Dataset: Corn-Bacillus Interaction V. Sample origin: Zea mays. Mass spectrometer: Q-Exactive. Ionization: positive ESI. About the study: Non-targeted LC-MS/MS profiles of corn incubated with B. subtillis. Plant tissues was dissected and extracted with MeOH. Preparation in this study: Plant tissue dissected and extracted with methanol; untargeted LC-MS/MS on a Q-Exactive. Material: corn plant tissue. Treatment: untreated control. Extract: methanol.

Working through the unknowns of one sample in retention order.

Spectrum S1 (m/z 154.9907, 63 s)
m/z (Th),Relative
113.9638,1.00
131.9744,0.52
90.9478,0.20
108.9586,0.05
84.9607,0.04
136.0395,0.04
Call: Reads as inorganic or metal-containing ion.

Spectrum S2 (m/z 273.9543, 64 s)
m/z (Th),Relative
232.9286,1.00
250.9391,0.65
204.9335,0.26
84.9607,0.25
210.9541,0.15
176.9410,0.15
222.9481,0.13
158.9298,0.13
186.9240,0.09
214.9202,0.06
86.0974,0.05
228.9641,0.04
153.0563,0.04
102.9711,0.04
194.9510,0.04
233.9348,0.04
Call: Reads as inorganic or metal-containing ion.

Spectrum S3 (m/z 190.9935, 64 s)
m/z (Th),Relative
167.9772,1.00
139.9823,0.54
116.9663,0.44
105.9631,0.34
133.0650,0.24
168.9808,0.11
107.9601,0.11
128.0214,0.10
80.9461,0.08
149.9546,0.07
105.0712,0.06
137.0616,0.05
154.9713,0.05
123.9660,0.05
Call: Reads as inorganic or metal-containing ion.

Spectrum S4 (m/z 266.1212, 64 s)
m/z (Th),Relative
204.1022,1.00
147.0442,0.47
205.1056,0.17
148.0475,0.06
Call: C14H20NO2S+; most likely C14H20NO2S as [M]+. No structure assigned.
Chance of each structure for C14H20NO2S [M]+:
  24% C[S+](C)CCCNC(=O)C=Cc1ccc(O)cc1 (in silico)
  76% other
Assigned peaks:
  204.1022: C12H14NO2+ (C2H6S lost)
  147.0442: C9H7O2+ (C5H13NS lost)

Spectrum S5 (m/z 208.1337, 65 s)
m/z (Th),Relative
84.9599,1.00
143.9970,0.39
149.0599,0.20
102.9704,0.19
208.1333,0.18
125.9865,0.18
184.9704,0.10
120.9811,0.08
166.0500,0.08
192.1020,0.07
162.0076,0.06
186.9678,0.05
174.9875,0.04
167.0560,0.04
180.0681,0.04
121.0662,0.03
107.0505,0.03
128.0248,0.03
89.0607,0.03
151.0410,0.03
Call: Ion formula probably C12H18NO2+. Much of the strong signal is not assigned to this ion.

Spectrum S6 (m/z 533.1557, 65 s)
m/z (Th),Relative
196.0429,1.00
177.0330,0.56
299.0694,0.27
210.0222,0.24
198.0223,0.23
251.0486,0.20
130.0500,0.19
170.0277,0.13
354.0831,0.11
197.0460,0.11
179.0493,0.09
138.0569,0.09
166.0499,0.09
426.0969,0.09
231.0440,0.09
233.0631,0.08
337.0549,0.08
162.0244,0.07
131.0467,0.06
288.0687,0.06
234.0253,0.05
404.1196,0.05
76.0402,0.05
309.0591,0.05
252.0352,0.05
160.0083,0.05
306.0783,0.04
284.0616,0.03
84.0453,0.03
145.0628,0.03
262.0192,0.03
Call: C20H29N4O11S+; most likely C20H28N4O11S as [M+H]+. No structure assigned. Likely class: Carboxylic acids and derivatives.
Assigned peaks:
  426.0969: C17H20N3O8S+ (C3H9NO3 lost)
  299.0694: C12H15N2O5S+
  252.0352: C7H10NO9+
  234.0253: C7H8NO8+
  210.0222: C9H8NO3S+
  198.0223: C8H8NO3S+
  196.0429: C9H10NO2S+
  170.0277: C7H8NO2S+
  166.0499: C8H8NO3+
  160.0083: CH6NO8+
  130.0500: C5H8NO3+
  76.0402: C2H6NO2+

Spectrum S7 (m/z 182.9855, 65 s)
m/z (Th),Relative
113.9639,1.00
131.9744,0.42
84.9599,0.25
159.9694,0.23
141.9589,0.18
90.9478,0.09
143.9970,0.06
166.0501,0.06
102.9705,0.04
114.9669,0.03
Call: Reads as inorganic or metal-containing ion.

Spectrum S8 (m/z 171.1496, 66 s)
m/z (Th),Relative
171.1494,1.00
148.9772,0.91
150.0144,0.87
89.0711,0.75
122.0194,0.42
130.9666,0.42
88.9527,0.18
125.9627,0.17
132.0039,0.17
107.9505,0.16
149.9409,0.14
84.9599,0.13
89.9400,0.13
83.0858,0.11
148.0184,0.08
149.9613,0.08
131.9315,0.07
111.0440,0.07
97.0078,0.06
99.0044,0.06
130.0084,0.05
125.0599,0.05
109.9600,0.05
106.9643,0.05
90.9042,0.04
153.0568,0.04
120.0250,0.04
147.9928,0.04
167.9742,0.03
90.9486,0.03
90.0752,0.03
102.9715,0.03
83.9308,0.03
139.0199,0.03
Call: Ion formula probably C9H19N2O+. This scan alone may not settle the call. Much of the strong signal is not assigned to this ion.

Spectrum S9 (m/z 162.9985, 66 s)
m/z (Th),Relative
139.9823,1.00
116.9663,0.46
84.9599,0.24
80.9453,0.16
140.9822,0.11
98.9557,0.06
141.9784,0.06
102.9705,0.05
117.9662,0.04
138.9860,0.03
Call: Reads as inorganic or metal-containing ion.

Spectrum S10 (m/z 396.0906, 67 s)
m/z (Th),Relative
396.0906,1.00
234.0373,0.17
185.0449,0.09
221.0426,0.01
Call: C15H19NNaO10+; most likely C15H19NO10 as [M+Na]+. No structure assigned.
Chance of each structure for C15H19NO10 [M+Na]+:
  37% COC(=O)CC(C=CC(=O)O)=C(C#N)OC1OC(CO)C(O)C(O)C1O
  19% DIMBOA + O-Hex, COc1ccc2c(c1)OC(OC1OC(CO)C(O)C(O)C1O)C(=O)N2O
  44% other
Assigned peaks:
  396.0906: precursor
  234.0373: C9H9NNaO5+ (C6H10O5 lost)
  221.0426: C9H10NaO5+ (C6H9NO5 lost)
  185.0449: C8H9O5+

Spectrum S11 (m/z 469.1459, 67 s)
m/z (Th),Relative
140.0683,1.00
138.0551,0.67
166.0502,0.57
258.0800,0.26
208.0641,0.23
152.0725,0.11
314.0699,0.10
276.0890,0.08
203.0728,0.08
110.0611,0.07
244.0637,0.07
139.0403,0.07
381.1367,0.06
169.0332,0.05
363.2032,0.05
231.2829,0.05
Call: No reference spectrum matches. Candidate ion formulas, none certain: C24H26ClN4O2S+ (score 0.09, explains 93%). Small ions: 110.0611 C6H8NO+.

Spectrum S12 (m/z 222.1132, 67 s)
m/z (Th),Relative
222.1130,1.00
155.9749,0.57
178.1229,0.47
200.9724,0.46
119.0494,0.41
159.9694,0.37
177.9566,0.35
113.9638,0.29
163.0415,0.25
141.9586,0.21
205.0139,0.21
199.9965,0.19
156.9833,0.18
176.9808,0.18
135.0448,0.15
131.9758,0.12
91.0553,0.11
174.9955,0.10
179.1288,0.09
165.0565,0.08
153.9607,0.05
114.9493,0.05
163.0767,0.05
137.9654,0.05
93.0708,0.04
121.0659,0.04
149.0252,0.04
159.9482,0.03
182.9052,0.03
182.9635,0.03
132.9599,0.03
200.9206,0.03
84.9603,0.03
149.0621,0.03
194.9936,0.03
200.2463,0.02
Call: Ion formula C12H16NO3+; adduct and structure open. Much of the strong signal is not assigned to this ion.

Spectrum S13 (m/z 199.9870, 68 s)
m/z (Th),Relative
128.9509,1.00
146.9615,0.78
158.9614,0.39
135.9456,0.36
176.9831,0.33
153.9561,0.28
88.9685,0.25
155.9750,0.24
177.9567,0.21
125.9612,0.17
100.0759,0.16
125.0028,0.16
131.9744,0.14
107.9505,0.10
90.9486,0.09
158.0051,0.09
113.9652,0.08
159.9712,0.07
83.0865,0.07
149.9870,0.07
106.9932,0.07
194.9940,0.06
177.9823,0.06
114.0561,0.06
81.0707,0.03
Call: Reads as inorganic or metal-containing ion.

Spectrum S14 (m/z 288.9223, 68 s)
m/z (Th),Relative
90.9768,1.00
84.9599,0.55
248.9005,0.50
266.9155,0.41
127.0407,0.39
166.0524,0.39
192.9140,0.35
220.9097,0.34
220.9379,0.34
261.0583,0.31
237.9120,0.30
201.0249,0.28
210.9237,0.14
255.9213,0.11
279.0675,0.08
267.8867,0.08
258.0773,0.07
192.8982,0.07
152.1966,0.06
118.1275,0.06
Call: Reads as inorganic or metal-containing ion.

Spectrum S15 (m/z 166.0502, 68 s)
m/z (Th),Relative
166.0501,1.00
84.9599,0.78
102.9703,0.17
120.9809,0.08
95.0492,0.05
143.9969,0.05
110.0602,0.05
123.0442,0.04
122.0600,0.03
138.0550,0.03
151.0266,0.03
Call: Ion formula C8H8NO3+; adduct and structure open. Possibly formed in the source.

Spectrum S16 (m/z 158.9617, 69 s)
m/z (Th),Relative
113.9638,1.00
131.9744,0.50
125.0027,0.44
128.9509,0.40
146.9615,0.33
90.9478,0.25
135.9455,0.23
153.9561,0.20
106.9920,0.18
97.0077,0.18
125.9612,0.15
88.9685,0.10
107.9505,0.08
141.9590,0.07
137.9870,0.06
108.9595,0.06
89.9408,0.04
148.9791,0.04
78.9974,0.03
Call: Reads as inorganic or metal-containing ion.
